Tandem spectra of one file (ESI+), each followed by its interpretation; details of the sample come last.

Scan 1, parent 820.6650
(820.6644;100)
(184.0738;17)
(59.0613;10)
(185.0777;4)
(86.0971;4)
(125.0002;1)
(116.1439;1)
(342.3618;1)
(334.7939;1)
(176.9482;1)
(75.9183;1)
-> By mass alone: 86.0971 C5H12N+, 59.0613 C2H7N2+. RT 11.3 min.

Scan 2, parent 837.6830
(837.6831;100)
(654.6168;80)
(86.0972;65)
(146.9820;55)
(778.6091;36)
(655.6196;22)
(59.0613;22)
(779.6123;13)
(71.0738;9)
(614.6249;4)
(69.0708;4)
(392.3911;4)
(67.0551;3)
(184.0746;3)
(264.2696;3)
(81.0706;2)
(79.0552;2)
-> Fragment formulas: 778.6091 C44H86NNaO6P+, 654.6168 C42H81NNaO2+, 146.9820 C2H5NaO4P+, 86.0972 C5H12N+. Ion C47H95N2NaO6P+, likely [M+Na]+ of C47H95N2O6P; structure open. RT 11.3 min.

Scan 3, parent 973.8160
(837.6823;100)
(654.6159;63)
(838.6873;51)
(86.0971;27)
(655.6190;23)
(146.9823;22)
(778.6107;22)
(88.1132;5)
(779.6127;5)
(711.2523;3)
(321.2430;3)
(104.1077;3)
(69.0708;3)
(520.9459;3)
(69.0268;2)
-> Best ion formula, uncertain: C59H109N2O8+. Another ion of the same compound would help confirm this. Much of the strong signal is not assigned to this ion. RT 11.4 min.

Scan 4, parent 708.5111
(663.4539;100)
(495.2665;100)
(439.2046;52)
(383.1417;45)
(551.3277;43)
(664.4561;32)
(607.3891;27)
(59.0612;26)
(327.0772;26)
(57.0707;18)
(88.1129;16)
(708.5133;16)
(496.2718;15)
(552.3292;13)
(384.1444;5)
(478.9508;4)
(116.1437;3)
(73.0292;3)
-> Losses from the precursor: C2H7N to 663.4539. By mass alone: 88.1129 C5H14N+, 59.0612 C2H7N2+, 57.0707 C4H9+. Formula candidates: C46H66N3O3+ 0.08. RT 11.2 min.

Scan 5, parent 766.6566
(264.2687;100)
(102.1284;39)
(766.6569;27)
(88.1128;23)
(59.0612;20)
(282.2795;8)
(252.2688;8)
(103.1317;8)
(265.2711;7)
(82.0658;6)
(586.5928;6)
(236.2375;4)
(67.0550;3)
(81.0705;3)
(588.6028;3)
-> Main product ions: 282.2795 C18H36NO+, 264.2687 C18H34N+, 102.1284 C6H16N+, 88.1128 C5H14N+. Probably HexCer 40:1;O2, C46H89NO8, as [M+H-H2O]+. RT 11.1 min.

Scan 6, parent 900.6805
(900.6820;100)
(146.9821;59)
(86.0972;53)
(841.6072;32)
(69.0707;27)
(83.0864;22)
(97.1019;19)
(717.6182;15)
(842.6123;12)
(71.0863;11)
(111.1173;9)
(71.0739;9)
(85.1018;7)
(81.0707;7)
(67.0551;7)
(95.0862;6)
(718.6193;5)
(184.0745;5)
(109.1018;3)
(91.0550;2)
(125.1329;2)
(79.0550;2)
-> Losses from the precursor: C3H9N to 841.6072. By mass alone: 86.0972 C5H12N+, 83.0864 C6H11+, 69.0707 C5H9+. RT 11.2 min.

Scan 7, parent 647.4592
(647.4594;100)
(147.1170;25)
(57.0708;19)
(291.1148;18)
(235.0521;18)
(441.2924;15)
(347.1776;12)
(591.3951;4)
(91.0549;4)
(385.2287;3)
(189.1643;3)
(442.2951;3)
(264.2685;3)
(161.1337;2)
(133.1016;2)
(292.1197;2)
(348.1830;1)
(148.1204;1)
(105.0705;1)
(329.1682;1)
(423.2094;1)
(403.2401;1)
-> [M+H]+ of C42H63O3P; best candidate, uncertain: Irgafos 168, CC(C)(C)c1ccc(OP(Oc2ccc(C(C)(C)C)cc2C(C)(C)C)Oc2ccc(C(C)(C)C)cc2C(C)(C)C)c(C(C)(C)C)c1. Class: Benzene and substituted derivatives. RT 11.3 min.
Structure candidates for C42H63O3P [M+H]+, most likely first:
- Irgafos 168, CC(C)(C)c1ccc(OP(Oc2ccc(C(C)(C)C)cc2C(C)(C)C)Oc2ccc(C(C)(C)C)cc2C(C)(C)C)c(C(C)(C)C)c1 (0.50)
- tris(3,5-ditert-butylphenyl) phosphite, CC(C)(C)c1cc(OP(Oc2cc(C(C)(C)C)cc(C(C)(C)C)c2)Oc2cc(C(C)(C)C)cc(C(C)(C)C)c2)cc(C(C)(C)C)c1 (0.07)
- other (0.43)

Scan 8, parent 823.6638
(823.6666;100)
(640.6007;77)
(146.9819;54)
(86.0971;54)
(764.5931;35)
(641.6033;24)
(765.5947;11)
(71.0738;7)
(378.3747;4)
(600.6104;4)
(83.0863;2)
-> Losses from the precursor: C3H9N to 764.5931. Fragments: 764.5931 C43H84NNaO6P+, 378.3747 C25H48NO+, 146.9819 C2H5NaO4P+, 86.0971 C5H12N+. Ion C46H93N2NaO6P+, likely [M+Na]+ of C46H93N2O6P; structure open. RT 11.1 min.

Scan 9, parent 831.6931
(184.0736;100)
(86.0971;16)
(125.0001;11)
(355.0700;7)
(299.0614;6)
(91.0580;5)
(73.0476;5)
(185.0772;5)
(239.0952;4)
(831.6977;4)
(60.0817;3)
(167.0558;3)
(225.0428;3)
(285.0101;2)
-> Best ion formula, uncertain: C47H96N2O7P+. Another ion of the same compound would help confirm this. RT 11.2 min.

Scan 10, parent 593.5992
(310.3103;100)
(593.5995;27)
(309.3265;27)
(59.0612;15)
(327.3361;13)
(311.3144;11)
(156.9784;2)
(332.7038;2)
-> Fragments: 310.3103 C20H40NO+, 309.3265 C20H41N2+. [M+H]+ of C38H76N2O2; probably CCCCCCCCCCCCCCCCCC(=O)NCCNC(=O)CCCCCCCCCCCCCCCCC or a near isomer. RT 11.2 min.
Structure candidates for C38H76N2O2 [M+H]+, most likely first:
- CCCCCCCCCCCCCCCCCC(=O)NCCNC(=O)CCCCCCCCCCCCCCCCC (0.75)
- other (0.25)

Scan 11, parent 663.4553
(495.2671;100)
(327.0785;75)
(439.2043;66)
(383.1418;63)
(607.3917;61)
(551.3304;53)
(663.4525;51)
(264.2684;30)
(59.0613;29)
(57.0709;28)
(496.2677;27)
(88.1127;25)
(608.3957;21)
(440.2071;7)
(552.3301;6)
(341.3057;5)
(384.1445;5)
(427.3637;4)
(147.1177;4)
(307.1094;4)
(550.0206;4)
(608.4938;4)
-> By mass alone: 88.1127 C5H14N+, 59.0613 C2H7N2+, 57.0709 C4H9+. RT 11.2 min.

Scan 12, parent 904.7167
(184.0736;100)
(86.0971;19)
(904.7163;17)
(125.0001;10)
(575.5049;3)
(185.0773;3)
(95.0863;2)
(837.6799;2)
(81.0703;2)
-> Peaks explained: 184.0736 C5H15NO4P+, 125.0001 C2H6O4P+, 86.0971 C5H12N+. Ion C54H99NO7P+, likely [M+H]+ of C54H98NO7P; structure open. RT 11.2 min.

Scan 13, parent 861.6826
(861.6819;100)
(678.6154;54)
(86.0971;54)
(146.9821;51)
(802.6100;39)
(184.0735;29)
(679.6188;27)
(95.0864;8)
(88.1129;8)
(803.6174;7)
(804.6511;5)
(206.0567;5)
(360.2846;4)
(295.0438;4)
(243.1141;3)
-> Losses from the precursor: C3H9N to 802.6100. Probably SM 44:3;O2, C49H95N2O6P, as [M+Na]+. Another ion of the same compound would help confirm this. RT 11.0 min.

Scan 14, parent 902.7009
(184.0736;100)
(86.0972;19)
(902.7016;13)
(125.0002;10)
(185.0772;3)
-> Fragment formulas: 184.0736 C5H15NO4P+, 125.0002 C2H6O4P+, 86.0972 C5H12N+. Ion C54H97NO7P+, likely [M+H]+ of C54H96NO7P; structure open. RT 11.1 min.

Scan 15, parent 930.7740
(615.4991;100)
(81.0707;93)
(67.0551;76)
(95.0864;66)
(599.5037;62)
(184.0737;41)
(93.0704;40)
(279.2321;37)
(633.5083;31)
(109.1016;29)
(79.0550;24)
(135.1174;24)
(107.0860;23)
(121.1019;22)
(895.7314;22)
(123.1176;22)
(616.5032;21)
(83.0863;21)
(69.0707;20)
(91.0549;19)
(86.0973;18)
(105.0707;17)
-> By mass alone: 95.0864 C7H11+, 81.0707 C6H9+, 67.0551 C5H7+. RT 11.2 min.

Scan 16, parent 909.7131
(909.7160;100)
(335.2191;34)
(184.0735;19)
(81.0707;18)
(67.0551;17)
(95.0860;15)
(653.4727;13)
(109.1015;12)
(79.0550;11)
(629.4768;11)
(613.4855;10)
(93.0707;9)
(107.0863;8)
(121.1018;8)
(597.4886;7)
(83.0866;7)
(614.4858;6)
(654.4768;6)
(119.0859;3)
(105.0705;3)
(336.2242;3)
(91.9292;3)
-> By mass alone: 95.0860 C7H11+, 81.0707 C6H9+, 67.0551 C5H7+. RT 11.2 min.

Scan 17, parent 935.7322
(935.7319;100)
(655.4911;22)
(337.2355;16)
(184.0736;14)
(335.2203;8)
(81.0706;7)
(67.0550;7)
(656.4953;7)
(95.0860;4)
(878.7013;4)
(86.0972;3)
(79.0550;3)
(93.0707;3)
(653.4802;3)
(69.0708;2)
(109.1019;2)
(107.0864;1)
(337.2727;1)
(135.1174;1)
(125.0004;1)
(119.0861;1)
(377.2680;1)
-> By mass alone: 95.0860 C7H11+, 81.0706 C6H9+, 67.0550 C5H7+. RT 11.2 min.

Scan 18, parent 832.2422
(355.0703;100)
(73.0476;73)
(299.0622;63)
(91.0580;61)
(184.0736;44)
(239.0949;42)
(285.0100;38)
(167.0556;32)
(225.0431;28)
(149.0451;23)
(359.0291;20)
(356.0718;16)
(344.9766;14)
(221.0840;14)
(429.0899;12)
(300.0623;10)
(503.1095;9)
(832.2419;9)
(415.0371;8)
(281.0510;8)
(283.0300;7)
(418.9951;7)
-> Reads as siloxane background ion. RT 11.2 min.

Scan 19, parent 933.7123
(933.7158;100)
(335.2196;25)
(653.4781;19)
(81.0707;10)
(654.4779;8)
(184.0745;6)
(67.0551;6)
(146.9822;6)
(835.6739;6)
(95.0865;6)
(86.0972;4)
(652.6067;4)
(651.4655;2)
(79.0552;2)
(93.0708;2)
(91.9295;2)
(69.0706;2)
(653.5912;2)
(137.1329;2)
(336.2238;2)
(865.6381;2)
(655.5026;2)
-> By mass alone: 95.0865 C7H11+, 81.0707 C6H9+, 67.0551 C5H7+. RT 11.0 min.

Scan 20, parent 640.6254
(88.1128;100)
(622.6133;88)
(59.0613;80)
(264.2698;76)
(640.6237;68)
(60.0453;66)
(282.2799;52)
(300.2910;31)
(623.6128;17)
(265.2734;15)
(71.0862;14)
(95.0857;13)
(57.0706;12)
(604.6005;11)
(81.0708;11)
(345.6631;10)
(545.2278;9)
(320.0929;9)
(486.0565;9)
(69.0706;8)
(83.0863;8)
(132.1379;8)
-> Fragment formulas: 622.6133 C40H80NO3+, 264.2698 C18H34N+, 88.1128 C5H14N+. Ion C40H82NO4+, likely [M+H]+ of C40H81NO4; structure open. RT 11.2 min.

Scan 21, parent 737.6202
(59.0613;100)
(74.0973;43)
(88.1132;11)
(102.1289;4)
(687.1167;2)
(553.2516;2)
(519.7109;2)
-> Best ion formula, uncertain: C47H81N2O4+. Another ion of the same compound would help confirm this. RT 11.3 min.

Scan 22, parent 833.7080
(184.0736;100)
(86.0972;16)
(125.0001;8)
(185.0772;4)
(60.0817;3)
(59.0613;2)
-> Peaks explained: 184.0736 C5H15NO4P+, 125.0001 C2H6O4P+, 86.0972 C5H12N+. Ion C47H98N2O7P+, likely [M+H]+ of C47H97N2O7P; structure open. RT 11.1 min.

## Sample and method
Species: Homo sapiens
Material: plasma
Extract: chloroform/methanol (2:1)
Project: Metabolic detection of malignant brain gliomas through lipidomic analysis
